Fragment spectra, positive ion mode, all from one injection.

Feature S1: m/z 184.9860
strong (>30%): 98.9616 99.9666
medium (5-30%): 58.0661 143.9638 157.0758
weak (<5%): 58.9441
Reads as inorganic or metal-containing ion. (p = 0.80). RT 2063 s.

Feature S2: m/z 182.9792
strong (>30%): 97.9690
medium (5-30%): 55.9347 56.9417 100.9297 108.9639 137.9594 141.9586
Reads as inorganic or metal-containing ion. (p = 0.80). RT 2065 s.

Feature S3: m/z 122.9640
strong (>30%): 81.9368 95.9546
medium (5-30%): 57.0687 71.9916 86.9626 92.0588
Reads as inorganic or metal-containing ion. This scan alone may not settle the call. (p = 0.74). RT 2081 s.

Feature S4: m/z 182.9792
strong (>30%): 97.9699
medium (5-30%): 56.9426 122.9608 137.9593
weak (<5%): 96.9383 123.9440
Reads as inorganic or metal-containing ion. (p = 0.80). RT 2085 s.

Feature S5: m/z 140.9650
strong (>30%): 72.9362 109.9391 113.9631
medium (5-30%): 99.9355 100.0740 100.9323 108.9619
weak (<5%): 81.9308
Reads as inorganic or metal-containing ion. (p = 0.80). RT 2087 s.

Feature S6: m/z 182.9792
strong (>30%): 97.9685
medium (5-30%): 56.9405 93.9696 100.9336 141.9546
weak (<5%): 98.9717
Reads as inorganic or metal-containing ion. (p = 0.80). RT 2091 s.

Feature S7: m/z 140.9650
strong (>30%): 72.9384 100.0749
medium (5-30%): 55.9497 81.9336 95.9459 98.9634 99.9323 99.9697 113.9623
Reads as inorganic or metal-containing ion. (p = 0.80). RT 2092 s.

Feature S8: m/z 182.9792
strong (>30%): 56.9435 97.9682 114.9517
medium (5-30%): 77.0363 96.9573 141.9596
Reads as inorganic or metal-containing ion. (p = 0.80). RT 2093 s.

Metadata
Organism or sample type: Streptomyces sp.
Mass spectrometer: 6530A Q-TOF LC/MS
Latitude and longitude as deposited: 18.06 N, 89.48 W
Title: Mexican Actinobacterial Isolates
